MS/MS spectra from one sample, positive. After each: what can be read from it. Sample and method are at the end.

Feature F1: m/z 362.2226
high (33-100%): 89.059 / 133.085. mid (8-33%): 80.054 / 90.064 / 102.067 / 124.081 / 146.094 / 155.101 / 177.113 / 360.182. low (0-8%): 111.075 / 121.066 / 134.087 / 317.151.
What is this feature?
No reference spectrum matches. Formula: undetermined. Low-mass fragments fit 133.085 C6H13O3+, 89.059 C4H9O2+. Eluted at 165 s.

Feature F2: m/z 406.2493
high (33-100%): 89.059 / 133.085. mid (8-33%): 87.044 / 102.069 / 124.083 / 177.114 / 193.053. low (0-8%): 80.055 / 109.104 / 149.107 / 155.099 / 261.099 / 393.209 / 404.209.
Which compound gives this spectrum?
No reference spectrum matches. Formula: undetermined. Low-mass fragments fit 149.107 C9H13N2+, 133.085 C6H13O3+, 89.059 C4H9O2+. Eluted at 168 s.

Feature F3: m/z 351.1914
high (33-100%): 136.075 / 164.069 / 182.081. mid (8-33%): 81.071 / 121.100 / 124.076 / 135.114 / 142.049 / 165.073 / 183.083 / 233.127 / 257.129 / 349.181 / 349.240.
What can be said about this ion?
Ion formula probably C18H27N2O5+. Eluted at 175 s.

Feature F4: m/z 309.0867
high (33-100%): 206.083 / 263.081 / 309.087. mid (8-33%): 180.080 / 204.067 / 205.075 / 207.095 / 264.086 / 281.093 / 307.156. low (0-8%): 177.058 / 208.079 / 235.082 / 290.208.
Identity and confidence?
C17H13N2O4+; most likely C17H12N2O4 as [M+H]+. No structure assigned. Eluted at 180 s.
Possible structures for C17H12N2O4 [M+H]+ (probability): 0.46 Flazin, O=C(O)c1cc2c([nH]c3ccccc32)c(-c2ccc(CO)o2)n1; 0.54 none of these

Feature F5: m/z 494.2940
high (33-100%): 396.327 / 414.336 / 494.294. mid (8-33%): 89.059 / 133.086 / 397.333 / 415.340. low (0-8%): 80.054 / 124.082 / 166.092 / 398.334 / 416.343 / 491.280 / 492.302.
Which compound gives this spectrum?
C27H44NO5S+; most likely C27H43NO5S as [M+H]+. No structure assigned. Eluted at 178 s.

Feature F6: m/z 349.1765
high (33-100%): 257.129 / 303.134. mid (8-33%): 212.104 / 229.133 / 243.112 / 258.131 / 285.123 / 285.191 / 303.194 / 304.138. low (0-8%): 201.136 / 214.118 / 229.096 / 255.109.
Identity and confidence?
Assigned ions: 303.134 C16H19N2O4+, 285.123 C16H17N2O3+, 229.133 C14H17N2O+. Ion formula probably C18H25N2O5+. Eluted at 178 s.

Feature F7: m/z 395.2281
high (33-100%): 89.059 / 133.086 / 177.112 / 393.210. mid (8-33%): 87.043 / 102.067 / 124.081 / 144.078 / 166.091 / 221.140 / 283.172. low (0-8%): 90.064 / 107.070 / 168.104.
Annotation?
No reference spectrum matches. Formula candidates: C18H35O9+, score 0.44. Low-mass fragments fit 133.086 C6H13O3+, 107.070 C4H11O3+, 89.059 C4H9O2+. Eluted at 166 s.

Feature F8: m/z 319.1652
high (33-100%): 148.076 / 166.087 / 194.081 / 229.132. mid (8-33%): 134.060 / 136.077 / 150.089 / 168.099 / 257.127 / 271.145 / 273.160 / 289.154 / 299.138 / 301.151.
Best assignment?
C17H23N2O4+; most likely C17H22N2O4 as [M+H]+. No structure assigned. Eluted at 174 s.
Possible structures for C17H22N2O4 [M+H]+ (probability): 0.22 CCc1c(Cc2[nH]c(C(=O)O)c(C)c2CC)[nH]c(C(=O)O)c1C; 0.78 none of these

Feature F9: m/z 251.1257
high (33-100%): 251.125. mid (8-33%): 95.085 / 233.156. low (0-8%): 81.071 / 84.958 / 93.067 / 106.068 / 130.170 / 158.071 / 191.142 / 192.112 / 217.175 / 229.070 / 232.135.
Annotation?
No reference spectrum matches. Formula: undetermined. Low-mass fragments fit 158.071 C9H8N3+, 95.085 C7H11+. Eluted at 175 s.

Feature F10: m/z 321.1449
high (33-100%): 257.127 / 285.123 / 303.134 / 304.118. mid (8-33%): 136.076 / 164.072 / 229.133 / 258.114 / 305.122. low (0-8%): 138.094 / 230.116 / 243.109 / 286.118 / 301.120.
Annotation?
Composition C16H21N2O5+; not identified further. Eluted at 166 s.

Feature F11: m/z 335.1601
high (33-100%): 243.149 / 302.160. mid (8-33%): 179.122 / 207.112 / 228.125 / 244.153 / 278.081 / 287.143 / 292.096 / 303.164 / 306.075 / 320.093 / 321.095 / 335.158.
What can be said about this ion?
Ion formula probably C17H23N2O5+. Another ion of the same compound would help confirm this. Eluted at 176 s.

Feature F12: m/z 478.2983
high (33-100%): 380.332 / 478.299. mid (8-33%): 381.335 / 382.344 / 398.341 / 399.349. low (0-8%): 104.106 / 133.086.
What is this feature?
Peaks explained: 398.341 C27H44NO+, 382.344 C27H44N+. Ion formula probably C27H44NO4S+. Eluted at 186 s.

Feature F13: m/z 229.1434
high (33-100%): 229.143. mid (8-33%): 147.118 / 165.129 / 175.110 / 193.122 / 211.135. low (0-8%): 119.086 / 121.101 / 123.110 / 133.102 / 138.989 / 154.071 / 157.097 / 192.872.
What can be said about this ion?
Main product ions: 193.122 C12H17O2+, 175.110 C12H15O+. Ion formula probably C12H21O4+. Eluted at 185 s.

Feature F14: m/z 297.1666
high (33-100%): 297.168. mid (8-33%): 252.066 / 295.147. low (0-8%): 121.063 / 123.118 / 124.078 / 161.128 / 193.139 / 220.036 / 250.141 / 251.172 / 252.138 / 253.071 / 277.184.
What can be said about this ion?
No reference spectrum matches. Formula: undetermined. Eluted at 169 s.

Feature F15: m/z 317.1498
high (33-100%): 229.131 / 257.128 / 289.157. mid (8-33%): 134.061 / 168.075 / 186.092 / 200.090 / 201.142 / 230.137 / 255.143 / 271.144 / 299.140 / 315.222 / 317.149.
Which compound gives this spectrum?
Fragment formulas: 271.144 C16H19N2O2+, 257.128 C15H17N2O2+. C17H21N2O4+; most likely C17H20N2O4 as [M+H]+. No structure assigned. Eluted at 176 s.

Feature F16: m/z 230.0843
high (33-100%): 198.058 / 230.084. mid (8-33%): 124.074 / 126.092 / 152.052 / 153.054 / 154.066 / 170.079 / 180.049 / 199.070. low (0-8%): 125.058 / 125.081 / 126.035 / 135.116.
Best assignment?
C10H16NO3S+; most likely C10H15NO3S as [M+H]+. No structure assigned. Eluted at 167 s.

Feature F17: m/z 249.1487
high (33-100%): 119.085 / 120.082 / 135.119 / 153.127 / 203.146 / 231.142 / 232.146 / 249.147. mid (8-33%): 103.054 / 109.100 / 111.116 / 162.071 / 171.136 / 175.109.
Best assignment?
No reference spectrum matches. Formula: undetermined. Low-mass fragments fit 153.127 C10H17O+, 119.085 C9H11+, 103.054 C8H7+. Eluted at 184 s.

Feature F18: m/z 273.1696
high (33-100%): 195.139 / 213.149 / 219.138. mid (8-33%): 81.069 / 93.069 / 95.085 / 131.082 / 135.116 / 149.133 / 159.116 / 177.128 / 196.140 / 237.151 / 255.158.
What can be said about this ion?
Composition C14H25O5+; not identified further. Another ion of the same compound would help confirm this. Eluted at 187 s.

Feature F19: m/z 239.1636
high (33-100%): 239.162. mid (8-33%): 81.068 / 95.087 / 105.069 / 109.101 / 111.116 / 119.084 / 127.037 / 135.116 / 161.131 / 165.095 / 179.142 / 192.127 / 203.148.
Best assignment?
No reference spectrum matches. Formula: undetermined. Losses from the precursor: C2H4O2 to 179.142. Low-mass fragments fit 111.116 C8H15+, 109.101 C8H13+. Eluted at 170 s.

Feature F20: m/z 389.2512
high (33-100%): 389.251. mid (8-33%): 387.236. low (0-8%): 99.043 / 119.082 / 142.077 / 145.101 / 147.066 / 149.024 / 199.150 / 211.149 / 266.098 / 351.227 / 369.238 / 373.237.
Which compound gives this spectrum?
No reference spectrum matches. Formula: undetermined. Low-mass fragments fit 147.066 C7H7N4+, 145.101 C11H13+. Eluted at 183 s.

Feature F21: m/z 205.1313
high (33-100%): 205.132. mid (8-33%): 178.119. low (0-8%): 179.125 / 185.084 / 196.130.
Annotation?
Ion formula probably C10H18N2NaO+. Eluted at 172 s.

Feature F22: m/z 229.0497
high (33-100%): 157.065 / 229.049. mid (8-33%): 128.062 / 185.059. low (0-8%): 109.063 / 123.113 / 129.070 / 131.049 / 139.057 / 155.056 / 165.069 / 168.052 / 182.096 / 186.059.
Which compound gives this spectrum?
C13H9O4+; most likely C13H8O4 as [M+H]+. No structure assigned. Eluted at 176 s.
Possible structures for C13H8O4 [M+H]+ (probability): 0.25 Urolithin, O=c1oc2cc(O)ccc2c2ccc(O)cc12; 0.05 benzo[g][1]benzofuran-2-yl hydrogen carbonate, O=C(O)Oc1cc2ccc3ccccc3c2o1; 0.70 none of these

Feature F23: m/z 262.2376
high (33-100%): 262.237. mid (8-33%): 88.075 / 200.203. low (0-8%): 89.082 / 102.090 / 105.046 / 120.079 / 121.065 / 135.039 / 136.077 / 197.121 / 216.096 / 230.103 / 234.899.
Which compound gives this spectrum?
Composition C14H32NO3+; not identified further. A better scan would help confirm this. Eluted at 174 s.

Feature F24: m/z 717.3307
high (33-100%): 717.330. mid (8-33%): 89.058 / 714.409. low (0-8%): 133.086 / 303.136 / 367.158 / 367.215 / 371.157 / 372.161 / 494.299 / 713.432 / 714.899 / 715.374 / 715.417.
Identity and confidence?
Composition C32H54NaO16+; not identified further. Another ion of the same compound would help confirm this. Eluted at 179 s.

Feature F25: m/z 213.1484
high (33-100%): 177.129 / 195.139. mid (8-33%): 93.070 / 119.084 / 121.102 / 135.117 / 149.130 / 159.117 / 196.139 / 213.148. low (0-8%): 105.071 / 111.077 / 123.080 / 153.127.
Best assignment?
Fragment formulas: 135.117 C10H15+, 119.084 C9H11+. C12H21O3+; most likely C12H20O3 as [M+H]+. No structure assigned. Eluted at 189 s.

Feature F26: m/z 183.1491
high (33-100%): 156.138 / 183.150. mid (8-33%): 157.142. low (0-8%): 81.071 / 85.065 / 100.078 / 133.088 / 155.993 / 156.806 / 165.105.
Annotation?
C10H19N2O+; most likely C10H18N2O as [M+H]+. No structure assigned. A better scan would help confirm this. Eluted at 174 s.

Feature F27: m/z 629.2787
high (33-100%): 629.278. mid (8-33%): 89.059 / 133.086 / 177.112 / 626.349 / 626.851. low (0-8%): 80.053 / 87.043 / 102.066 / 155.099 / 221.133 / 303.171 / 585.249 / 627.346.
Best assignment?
C28H46NaO14+; most likely C28H46O14 as [M+Na]+. No structure assigned. Another ion of the same compound would help confirm this. Eluted at 176 s.

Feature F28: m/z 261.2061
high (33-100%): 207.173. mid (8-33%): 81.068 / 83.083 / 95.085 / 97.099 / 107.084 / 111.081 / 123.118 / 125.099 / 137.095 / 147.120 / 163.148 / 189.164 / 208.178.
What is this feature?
Composition C14H29O4+; not identified further. Eluted at 179 s.

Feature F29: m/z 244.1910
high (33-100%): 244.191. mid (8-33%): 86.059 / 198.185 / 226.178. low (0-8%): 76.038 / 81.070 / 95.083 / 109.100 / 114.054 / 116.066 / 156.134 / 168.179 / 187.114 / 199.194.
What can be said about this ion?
Peaks explained: 198.185 C12H24NO+, 109.100 C8H13+, 86.059 C4H8NO+. C13H26NO3+; most likely C13H25NO3 as [M+H]+. No structure assigned. Eluted at 180 s.

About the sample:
Source: Homo sapiens
Instrument: maXis
This injection: method: RP C18 LC-MS/MS positive, maXis qTOF; material: feces (swab extract); extract: 90% ethanol
Data set: AMG 500 antibiotics 09222016
